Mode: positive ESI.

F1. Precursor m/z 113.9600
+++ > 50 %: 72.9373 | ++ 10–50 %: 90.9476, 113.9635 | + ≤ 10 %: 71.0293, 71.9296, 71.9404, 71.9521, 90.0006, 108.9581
Likely inorganic or metal-containing ion. RT = 395 s

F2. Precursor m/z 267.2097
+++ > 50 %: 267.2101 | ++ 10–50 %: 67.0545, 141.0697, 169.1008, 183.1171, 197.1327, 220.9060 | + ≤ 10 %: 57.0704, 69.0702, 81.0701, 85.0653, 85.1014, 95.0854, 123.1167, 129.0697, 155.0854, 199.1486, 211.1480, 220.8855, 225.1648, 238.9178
Ion formula probably C20H27+. RT = 396 s.
Peak formulas, by exact mass: m/z 57.0704 C4H9+; m/z 67.0545 C5H7+; m/z 69.0702 C5H9+; m/z 81.0701 C6H9+; m/z 85.1014 C6H13+; m/z 95.0854 C7H11+; m/z 123.1167 C9H15+; m/z 129.0697 C10H9+; m/z 141.0697 C11H9+; m/z 155.0854 C12H11+; m/z 169.1008 C13H13+ (loss of C7H14); m/z 183.1171 C14H15+ (loss of C6H12); m/z 197.1327 C15H17+ (loss of C5H10); m/z 199.1486 C15H19+ (loss of C5H8); m/z 211.1480 C16H19+ (loss of C4H8); m/z 267.2101 precursor

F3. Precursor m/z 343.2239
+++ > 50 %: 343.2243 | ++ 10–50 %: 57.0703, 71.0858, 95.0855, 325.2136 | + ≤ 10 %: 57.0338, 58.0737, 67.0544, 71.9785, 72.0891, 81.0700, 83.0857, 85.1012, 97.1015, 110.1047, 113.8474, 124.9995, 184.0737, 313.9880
Ion formula probably C20H32NaO3+. This scan alone may not settle the call. RT = 396 s.
Peak formulas, by exact mass: m/z 57.0338 C3H5O+; m/z 57.0703 C4H9+; m/z 67.0544 C5H7+; m/z 71.0858 C5H11+; m/z 81.0700 C6H9+; m/z 83.0857 C6H11+; m/z 85.1012 C6H13+; m/z 95.0855 C7H11+; m/z 97.1015 C7H13+; m/z 325.2136 C20H30NaO2+ (loss of H2O); m/z 343.2243 precursor

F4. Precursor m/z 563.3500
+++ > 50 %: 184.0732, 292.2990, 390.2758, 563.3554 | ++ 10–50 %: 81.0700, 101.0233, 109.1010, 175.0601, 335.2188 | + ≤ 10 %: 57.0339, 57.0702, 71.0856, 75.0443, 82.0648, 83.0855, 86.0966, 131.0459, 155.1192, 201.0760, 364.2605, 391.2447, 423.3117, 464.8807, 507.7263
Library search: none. No formula scored well. Low-mass fragments fit 109.1010 C8H13+, 101.0233 C4H5O3+, 86.0966 C5H12N+, 83.0855 C6H11+, 82.0648 C5H8N+, 81.0700 C6H9+, 57.0339 C3H5O+. RT = 397 s

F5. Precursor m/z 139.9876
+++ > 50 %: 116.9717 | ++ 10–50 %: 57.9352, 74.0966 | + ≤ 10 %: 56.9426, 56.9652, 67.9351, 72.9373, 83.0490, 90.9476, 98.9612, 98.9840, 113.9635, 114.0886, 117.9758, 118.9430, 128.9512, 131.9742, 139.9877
Likely inorganic or metal-containing ion. RT = 397 s

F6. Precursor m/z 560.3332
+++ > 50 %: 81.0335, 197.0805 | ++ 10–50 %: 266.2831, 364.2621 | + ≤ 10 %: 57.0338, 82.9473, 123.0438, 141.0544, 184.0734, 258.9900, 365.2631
Ion formula probably C28H51NO8P+. This ion alone may not settle the call. RT = 397 s.
Peak formulas, by exact mass: m/z 81.0335 C5H5O+; m/z 123.0438 C7H7O2+; m/z 141.0544 C7H9O3+; m/z 197.0805 C10H13O4+; m/z 266.2831 C18H36N+

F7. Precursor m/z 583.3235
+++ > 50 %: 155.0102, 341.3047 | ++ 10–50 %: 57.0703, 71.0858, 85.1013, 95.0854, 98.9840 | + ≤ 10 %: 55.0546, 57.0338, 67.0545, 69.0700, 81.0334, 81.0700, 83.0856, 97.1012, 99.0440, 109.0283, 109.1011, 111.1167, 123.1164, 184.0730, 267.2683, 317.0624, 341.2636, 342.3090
Likely the lipid LPI 18:0 (C27H53O12P, [M+H-H2O]+). RT = 398 s.
Peak formulas, by exact mass: m/z 57.0703 C4H9+; m/z 67.0545 C5H7+; m/z 69.0700 C5H9+; m/z 71.0858 C5H11+; m/z 81.0700 C6H9+; m/z 83.0856 C6H11+; m/z 85.1013 C6H13+; m/z 95.0854 C7H11+; m/z 97.1012 C7H13+; m/z 98.9840 H4O4P+; m/z 109.0283 C6H5O2+; m/z 109.1011 C8H13+; m/z 123.1164 C9H15+; m/z 155.0102 C3H8O5P+; m/z 341.3047 C21H41O3+

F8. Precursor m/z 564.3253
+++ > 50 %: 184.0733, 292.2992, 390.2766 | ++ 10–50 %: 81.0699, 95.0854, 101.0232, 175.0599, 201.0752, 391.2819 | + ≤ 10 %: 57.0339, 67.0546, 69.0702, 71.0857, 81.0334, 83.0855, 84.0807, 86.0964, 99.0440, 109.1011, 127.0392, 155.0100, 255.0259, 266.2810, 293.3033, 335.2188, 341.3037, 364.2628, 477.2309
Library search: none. No formula scored well. Low-mass fragments fit 127.0392 C6H7O3+, 109.1011 C8H13+, 101.0232 C4H5O3+, 95.0854 C7H11+, 86.0964 C5H12N+, 84.0807 C5H10N+, 83.0855 C6H11+, 81.0699 C6H9+, 69.0702 C5H9+, 67.0546 C5H7+, 57.0339 C3H5O+. RT = 398 s

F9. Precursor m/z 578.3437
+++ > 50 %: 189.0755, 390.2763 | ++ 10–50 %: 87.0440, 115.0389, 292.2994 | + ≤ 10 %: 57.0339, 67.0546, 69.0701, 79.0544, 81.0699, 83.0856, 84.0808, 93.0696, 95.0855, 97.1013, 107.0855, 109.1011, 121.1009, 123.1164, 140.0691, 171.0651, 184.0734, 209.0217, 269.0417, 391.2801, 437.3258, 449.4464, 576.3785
Ion formula probably C28H53NO9P+. RT = 399 s.
Peak formulas, by exact mass: m/z 57.0339 C3H5O+; m/z 67.0546 C5H7+; m/z 81.0699 C6H9+; m/z 83.0856 C6H11+; m/z 87.0440 C4H7O2+; m/z 95.0855 C7H11+; m/z 115.0389 C5H7O3+; m/z 189.0755 C8H13O5+; m/z 269.0417 C8H14O8P+; m/z 292.2994 C20H38N+; m/z 390.2763 C20H41NO4P+

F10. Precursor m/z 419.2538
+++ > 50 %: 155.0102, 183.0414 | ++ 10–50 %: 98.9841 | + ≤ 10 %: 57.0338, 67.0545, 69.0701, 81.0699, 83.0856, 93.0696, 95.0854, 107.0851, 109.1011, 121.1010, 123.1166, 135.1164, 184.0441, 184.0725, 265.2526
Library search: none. Candidate ion formulas, none certain: C21H40O6P+, score 0.39. RT = 400 s

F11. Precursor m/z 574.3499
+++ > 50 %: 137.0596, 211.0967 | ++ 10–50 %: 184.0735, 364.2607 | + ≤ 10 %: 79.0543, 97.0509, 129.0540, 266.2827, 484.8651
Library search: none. Candidate ion formulas, none certain: C29H53NO8P+, score 0.66. Top candidate: [M+H]+ of C29H52NO8P. Under C29H53NO8P+: peaks explained: 364.2607 C18H39NO4P+, 211.0967 C11H15O4+, 184.0735 C5H15NO4P+, 137.0596 C8H9O2+, 129.0540 C6H9O3+, 79.0543 C6H7+. RT = 400 s

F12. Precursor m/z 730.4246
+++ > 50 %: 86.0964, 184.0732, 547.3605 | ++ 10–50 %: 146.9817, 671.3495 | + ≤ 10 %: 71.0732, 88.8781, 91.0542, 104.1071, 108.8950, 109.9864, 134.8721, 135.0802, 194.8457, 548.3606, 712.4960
Ion formula probably C35H66NNaO11P+. RT = 402 s.
Peak formulas, by exact mass: m/z 86.0964 C5H12N+; m/z 91.0542 C7H7+; m/z 135.0802 C9H11O+; m/z 146.9817 C2H5NaO4P+; m/z 671.3495 C32H57NaO11P+ (loss of C3H9N)

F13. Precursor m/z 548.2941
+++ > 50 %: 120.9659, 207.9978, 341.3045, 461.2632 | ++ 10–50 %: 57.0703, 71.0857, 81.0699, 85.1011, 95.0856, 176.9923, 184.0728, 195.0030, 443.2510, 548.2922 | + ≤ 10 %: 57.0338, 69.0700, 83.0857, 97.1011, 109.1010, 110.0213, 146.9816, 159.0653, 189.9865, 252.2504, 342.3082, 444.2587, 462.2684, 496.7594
A weak lead: LPS 18:0, C24H48NO9P, [M+Na]+. RT = 402 s.
Peak formulas, by exact mass: m/z 57.0703 C4H9+; m/z 69.0700 C5H9+; m/z 71.0857 C5H11+; m/z 81.0699 C6H9+; m/z 85.1011 C6H13+; m/z 95.0856 C7H11+; m/z 97.1011 C7H13+; m/z 110.0213 C3H5NNaO2+; m/z 146.9816 C2H5NaO4P+; m/z 176.9923 C3H7NaO5P+; m/z 189.9865 C3H6NNaO5P+; m/z 195.0030 C3H9NaO6P+; m/z 207.9978 C3H8NNaO6P+; m/z 341.3045 C21H41O3+; m/z 461.2632 C21H43NaO7P+ (loss of C3H5NO2); m/z 548.2922 precursor

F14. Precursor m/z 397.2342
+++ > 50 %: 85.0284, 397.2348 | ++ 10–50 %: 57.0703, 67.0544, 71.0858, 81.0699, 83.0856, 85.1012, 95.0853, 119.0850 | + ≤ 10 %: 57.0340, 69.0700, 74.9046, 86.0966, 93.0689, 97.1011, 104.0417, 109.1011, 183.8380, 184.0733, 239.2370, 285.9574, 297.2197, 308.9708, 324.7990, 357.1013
Ion formula probably C23H34NaO4+. This ion alone may not settle the call. RT = 403 s.
Peak formulas, by exact mass: m/z 57.0340 C3H5O+; m/z 57.0703 C4H9+; m/z 67.0544 C5H7+; m/z 69.0700 C5H9+; m/z 71.0858 C5H11+; m/z 81.0699 C6H9+; m/z 83.0856 C6H11+; m/z 85.0284 C4H5O2+; m/z 85.1012 C6H13+; m/z 95.0853 C7H11+; m/z 97.1011 C7H13+; m/z 109.1011 C8H13+; m/z 119.0850 C9H11+; m/z 239.2370 C16H31O+; m/z 397.2348 precursor

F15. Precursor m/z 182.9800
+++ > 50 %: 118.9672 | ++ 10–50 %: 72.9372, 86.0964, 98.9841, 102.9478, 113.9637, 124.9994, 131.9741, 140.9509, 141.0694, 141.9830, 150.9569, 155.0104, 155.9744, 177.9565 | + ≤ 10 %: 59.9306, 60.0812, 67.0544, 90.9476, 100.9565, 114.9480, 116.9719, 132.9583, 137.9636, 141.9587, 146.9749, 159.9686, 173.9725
Likely inorganic or metal-containing ion. RT = 403 s

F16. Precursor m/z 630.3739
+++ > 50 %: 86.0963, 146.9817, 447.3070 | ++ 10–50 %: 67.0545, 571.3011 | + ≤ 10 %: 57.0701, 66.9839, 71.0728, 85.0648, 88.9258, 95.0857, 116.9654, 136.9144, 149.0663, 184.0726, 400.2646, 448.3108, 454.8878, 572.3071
A weak lead: PC 22:1;O, C30H58NO9P, [M+Na]+. RT = 403 s.
Peak formulas, by exact mass: m/z 57.0701 C4H9+; m/z 67.0545 C5H7+; m/z 85.0648 C5H9O+; m/z 86.0963 C5H12N+; m/z 95.0857 C7H11+; m/z 146.9817 C2H5NaO4P+; m/z 447.3070 C25H44NaO5+; m/z 571.3011 C27H49NaO9P+ (loss of C3H9N)

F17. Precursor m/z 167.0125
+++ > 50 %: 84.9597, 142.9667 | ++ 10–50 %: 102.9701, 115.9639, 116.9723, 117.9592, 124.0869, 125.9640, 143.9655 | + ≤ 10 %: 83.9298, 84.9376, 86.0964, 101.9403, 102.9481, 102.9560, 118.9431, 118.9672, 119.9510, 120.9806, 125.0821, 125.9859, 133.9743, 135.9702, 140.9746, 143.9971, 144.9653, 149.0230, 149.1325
Likely inorganic or metal-containing ion. RT = 403 s

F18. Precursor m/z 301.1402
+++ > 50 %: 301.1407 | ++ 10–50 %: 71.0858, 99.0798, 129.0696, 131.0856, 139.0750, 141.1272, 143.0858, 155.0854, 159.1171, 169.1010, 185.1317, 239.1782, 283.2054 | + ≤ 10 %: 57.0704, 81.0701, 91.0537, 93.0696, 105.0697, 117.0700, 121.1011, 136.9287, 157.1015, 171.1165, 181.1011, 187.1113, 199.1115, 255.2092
Ion formula probably C16H22NaO4+. RT = 405 s.
Peak formulas, by exact mass: m/z 57.0704 C4H9+; m/z 71.0858 C5H11+; m/z 81.0701 C6H9+; m/z 91.0537 C7H7+; m/z 93.0696 C7H9+; m/z 99.0798 C6H11O+; m/z 105.0697 C8H9+; m/z 117.0700 C9H9+; m/z 121.1011 C9H13+; m/z 129.0696 C10H9+; m/z 131.0856 C10H11+; m/z 139.0750 C8H11O2+; m/z 141.1272 C9H17O+; m/z 143.0858 C11H11+; m/z 155.0854 C12H11+; m/z 157.1015 C12H13+; m/z 159.1171 C12H15+; m/z 169.1010 C13H13+; m/z 171.1165 C13H15+; m/z 181.1011 C14H13+; m/z 185.1317 C14H17+; m/z 187.1113 C13H15O+; m/z 199.1115 C14H15O+; m/z 301.1407 precursor

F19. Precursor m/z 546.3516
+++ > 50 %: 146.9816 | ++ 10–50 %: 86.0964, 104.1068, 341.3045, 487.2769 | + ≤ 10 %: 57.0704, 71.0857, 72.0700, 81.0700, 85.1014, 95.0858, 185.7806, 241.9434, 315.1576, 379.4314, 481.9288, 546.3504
C26H54NNaO7P+; most likely C26H54NO7P as [M+Na]+. No structure assigned. RT = 406 s.
Peak formulas, by exact mass: m/z 57.0704 C4H9+; m/z 71.0857 C5H11+; m/z 81.0700 C6H9+; m/z 85.1014 C6H13+; m/z 86.0964 C5H12N+; m/z 95.0858 C7H11+; m/z 104.1068 C5H14NO+; m/z 146.9816 C2H5NaO4P+; m/z 341.3045 C21H41O3+; m/z 487.2769 C23H45NaO7P+ (loss of C3H9N); m/z 546.3504 precursor

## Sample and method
Organism or sample type: Mus musculus
Mass spectrometer: Q Exactive
Preparation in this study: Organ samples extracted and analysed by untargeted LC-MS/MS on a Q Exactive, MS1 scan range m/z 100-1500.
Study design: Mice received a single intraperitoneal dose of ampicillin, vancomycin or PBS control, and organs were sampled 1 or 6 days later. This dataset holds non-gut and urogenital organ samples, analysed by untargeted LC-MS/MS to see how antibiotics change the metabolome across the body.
Sex: female
Material: blood
Dataset: ABX 3D Mouse Plates 22-28
Tags: 3DMouse
